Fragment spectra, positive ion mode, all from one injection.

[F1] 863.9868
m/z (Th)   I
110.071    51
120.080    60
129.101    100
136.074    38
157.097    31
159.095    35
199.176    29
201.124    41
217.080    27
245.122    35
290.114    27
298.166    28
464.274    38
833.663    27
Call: No confident match or formula. It comes off at 405 s.

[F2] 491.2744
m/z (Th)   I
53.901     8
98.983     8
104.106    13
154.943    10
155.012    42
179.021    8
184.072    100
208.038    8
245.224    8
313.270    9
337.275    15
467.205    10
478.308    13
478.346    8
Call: Fragments with one fitting formula: 104.106 C5H14NO+. It comes off at 524 s.

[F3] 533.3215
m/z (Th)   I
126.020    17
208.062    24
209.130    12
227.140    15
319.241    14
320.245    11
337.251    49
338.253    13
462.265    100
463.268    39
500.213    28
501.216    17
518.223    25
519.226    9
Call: Likely Taurocholic acid, CC(CCC(=O)NCCS(=O)(=O)O)C1CCC2C3C(O)CC4CC(O)CCC4(C)C3CC(O)C12C or a close isomer (C26H45NO7S, [M+NH4]+). Likely class: Steroids and steroid derivatives. (p = 0.78). It comes off at 349 s.
Chance of each structure for C26H45NO7S [M+NH4]+: Taurocholic acid, CC(CCC(=O)NCCS(=O)(=O)O)C1CCC2C3C(O)CC4CC(O)CCC4(C)C3CC(O)C12C (41%); CC(CCC(=O)NCCS(=O)(=O)O)C1CCC2C3(O)CCC4CC(O)CCC4(C)C3CC(O)C12C (9%); CC(CCC(=O)NCCS(=O)(=O)O)C1CCC2C3C(O)CC4CC(O)CCC4(C)C3(O)CCC12C (5%); CC1CC(O)CC2CC(O)C3C(CC(O)C4(C)C(C(C)CCC(=O)NCCS(=O)(=O)O)CCC34)C12 (5%); CC(CCC(=O)NCCS(=O)(=O)O)C1C(O)CC2C3C(O)CC4CC(O)CCC4(C)C3CCC21C (4%); other (36%)
Peak assignments: 462.265 = C26H40NO4S+ (loss of H9NO3); 227.140 = C11H19N2O3+; 208.062 = C7H14NO4S+; 126.020 = C2H8NO3S+

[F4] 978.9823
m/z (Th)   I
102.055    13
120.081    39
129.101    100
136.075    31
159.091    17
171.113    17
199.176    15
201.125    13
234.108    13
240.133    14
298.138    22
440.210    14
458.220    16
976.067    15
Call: Fragments with one fitting formula: 102.055 C4H8NO2+. It comes off at 414 s.

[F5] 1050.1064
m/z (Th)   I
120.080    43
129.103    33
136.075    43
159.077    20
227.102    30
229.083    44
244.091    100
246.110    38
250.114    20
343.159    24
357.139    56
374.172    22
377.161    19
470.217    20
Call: Not annotated. It comes off at 426 s.

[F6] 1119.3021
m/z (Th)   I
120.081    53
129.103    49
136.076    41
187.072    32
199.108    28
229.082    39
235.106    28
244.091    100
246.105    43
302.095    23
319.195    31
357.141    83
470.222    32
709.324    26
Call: No confident match or formula. It comes off at 418 s.

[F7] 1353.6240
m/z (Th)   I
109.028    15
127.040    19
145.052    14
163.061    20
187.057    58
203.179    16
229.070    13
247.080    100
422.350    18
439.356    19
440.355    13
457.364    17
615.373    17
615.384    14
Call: Likely formula C63H100O31 ([M+H]+, ion C63H101O31+). A better scan would help confirm this. (p = 0.84). It comes off at 322 s.
Chance of each structure for C63H100O31 [M+H]+: CC(=O)OCC1OC(OC2C(O)COC(OC3C(O)C(C)(C)CC4C5=CCC6C7(C)CCC(OC8OC(C(=O)O)C(O)C(O)C8OC8OC(CO)C(O)C(O)C8OC8OC(CO)C(O)C(O)C8O)C(C)(CO)C7CCC6(C)C5(C)CCC43C)C2O)C(O)C(OC(C)=O)C1O (in silico) (8%); CC(=O)OCC1OC(OC2C(O)COC(OC3C(O)C(C)(C)CC4C5=CCC6C7(C)CCC(OC8OC(C(=O)O)C(O)C(O)C8OC8OC(CO)C(O)C(O)C8OC8OC(CO)C(O)C(O)C8O)C(C)(CO)C7CCC6(C)C5(C)CCC43C)C2O)C(O)C(O)C1OC(C)=O (in silico) (5%); other (87%)
Peak assignments: 457.364 = C30H49O3+; 439.356 = C30H47O2+; 247.080 = C10H15O7+; 229.070 = C10H13O6+; 203.179 = C15H23+; 163.061 = C6H11O5+; 127.040 = C6H7O3+; 109.028 = C6H5O2+

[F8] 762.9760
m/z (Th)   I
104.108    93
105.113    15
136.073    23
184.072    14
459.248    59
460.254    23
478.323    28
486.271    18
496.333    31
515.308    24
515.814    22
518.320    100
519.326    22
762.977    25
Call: Fragments with one fitting formula: 104.108 C5H14NO+. Often a marker: 104.108 (choline); isomers are possible. It comes off at 524 s.

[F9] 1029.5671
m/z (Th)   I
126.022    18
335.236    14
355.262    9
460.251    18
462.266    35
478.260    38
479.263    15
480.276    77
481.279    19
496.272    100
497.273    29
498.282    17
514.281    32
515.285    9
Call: Ion formula probably C52H87N2O14S2+. What was isolated is the M+2 isotope of that ion. (p = 0.62). It comes off at 316 s.

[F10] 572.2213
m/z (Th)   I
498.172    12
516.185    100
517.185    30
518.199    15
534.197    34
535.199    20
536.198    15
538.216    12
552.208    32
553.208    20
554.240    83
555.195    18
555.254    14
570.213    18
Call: Mass differences fit NH3 to 555.195, 2 H2O to 536.198. It comes off at 349 s.

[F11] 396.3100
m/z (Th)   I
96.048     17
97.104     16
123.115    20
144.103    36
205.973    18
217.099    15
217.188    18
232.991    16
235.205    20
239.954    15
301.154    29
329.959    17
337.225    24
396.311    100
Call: Ion formula probably C23H42NO4+. Much of the strong signal is not assigned to this ion. It comes off at 492 s.

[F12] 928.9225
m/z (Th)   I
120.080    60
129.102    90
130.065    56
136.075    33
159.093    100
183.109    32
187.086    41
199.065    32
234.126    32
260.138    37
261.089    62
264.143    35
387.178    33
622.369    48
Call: Fragments with one fitting formula: 130.065 C9H8N+. Often a marker: 130.065 (indole methylene); isomers are possible. It comes off at 328 s.

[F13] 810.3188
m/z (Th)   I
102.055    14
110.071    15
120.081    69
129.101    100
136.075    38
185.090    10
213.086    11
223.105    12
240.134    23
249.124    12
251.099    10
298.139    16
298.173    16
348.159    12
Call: Fragments with one fitting formula: 102.055 C4H8NO2+. It comes off at 435 s.

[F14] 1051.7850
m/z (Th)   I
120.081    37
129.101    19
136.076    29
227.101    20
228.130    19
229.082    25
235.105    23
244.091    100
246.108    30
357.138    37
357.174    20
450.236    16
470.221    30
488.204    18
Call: Fragments with one fitting formula: 136.076 C8H10NO+. Often a marker: 136.076 (tyrosine immonium); isomers are possible. It comes off at 421 s.

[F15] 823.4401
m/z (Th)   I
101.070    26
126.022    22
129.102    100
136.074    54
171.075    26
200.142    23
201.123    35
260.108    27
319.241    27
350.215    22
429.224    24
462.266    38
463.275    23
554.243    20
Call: Fragments with one fitting formula: 101.070 C4H9N2O+. It comes off at 336 s.

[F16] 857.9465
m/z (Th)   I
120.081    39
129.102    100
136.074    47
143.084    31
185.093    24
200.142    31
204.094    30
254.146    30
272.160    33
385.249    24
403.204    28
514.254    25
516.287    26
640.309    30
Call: Not annotated. It comes off at 390 s.

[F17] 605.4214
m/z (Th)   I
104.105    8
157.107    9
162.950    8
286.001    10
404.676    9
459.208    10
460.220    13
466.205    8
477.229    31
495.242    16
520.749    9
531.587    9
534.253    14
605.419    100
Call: Fragments with one fitting formula: 104.105 C5H14NO+. Often a marker: 104.105 (choline); isomers are possible. It comes off at 572 s.

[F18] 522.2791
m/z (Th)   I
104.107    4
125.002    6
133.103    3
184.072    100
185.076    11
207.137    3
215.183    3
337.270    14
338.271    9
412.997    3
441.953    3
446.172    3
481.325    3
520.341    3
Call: Ion formula probably C24H45NO9P+. A better scan would help confirm this. (p = 0.76). It comes off at 497 s.
Peak assignments: 338.271 = C20H36NO3+; 337.270 = C21H37O3+; 184.072 = C5H15NO4P+; 104.107 = C5H14NO+

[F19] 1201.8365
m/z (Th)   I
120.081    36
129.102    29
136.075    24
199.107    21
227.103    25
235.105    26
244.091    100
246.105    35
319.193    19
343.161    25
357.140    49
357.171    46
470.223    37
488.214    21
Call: Unassigned. It comes off at 421 s.

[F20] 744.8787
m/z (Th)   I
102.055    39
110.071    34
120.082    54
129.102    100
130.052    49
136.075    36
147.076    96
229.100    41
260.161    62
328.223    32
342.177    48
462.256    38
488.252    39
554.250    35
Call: Fragments with one fitting formula: 102.055 C4H8NO2+. It comes off at 362 s.

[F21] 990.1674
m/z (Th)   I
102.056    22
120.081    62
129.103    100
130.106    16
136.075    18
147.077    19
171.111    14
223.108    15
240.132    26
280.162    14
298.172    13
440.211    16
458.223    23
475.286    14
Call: Fragments with one fitting formula: 102.056 C4H8NO2+. It comes off at 431 s.

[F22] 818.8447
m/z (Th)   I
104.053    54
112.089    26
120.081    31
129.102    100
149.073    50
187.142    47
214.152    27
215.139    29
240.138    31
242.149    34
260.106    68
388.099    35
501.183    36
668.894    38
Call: No confident match or formula. It comes off at 327 s.

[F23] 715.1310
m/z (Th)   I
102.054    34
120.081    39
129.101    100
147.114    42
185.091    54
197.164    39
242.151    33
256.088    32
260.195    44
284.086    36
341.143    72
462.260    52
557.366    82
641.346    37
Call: Fragments with one fitting formula: 102.054 C4H8NO2+. It comes off at 345 s.

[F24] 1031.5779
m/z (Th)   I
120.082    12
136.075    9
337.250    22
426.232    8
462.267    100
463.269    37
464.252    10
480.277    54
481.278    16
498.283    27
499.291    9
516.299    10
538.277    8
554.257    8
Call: Composition C52H91N2O14S2+; not identified further. A better scan would help confirm this. (p = 0.98). It comes off at 365 s.
Chance of each structure for C26H45NO7S [2M+H]+: Taurocholic acid, CC(CCC(=O)NCCS(=O)(=O)O)C1CCC2C3C(O)CC4CC(O)CCC4(C)C3CC(O)C12C (30%); CC(CCC(=O)NCCS(=O)(=O)O)C1C(O)CC2C3C(O)CC4CC(O)CCC4(C)C3CCC21C (5%); other (65%)
Peak assignments: 136.075 = C8H10NO+

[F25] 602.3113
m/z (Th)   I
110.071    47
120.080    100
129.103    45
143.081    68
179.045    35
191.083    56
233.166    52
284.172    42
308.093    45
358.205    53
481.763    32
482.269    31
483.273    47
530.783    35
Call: Ion formula probably C28H48N3O9S+. A better scan would help confirm this. (p = 0.73). It comes off at 387 s.
Peak assignments: 179.045 = C8H7N2O3+; 143.081 = C6H11N2O2+; 110.071 = C5H8N3+

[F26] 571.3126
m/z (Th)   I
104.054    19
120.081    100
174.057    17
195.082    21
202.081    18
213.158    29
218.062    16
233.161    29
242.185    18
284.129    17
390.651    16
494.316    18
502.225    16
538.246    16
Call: Unknown. It comes off at 401 s.

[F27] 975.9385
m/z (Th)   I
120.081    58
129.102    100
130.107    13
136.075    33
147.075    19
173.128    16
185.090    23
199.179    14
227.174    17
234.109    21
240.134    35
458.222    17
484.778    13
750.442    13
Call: Fragments with one fitting formula: 147.075 C5H11N2O3+. It comes off at 412 s.

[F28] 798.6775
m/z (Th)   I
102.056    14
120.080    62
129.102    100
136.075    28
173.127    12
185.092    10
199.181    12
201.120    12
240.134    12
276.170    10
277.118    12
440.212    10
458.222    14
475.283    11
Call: Fragments with one fitting formula: 102.056 C4H8NO2+. It comes off at 408 s.

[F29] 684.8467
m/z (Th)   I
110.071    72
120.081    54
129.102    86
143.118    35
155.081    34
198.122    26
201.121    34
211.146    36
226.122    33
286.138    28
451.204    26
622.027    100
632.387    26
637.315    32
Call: Fragments with one fitting formula: 143.118 C7H15N2O+. It comes off at 332 s.

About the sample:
Organism: Mus musculus
Acquired on: maXis
Preparation in this study: Aqueous and organic extraction fractions; LC-MS on a Bruker maXis QTOF.
Extract: aqueous
Project: Mouse dataset
Keywords: Mouse
Repository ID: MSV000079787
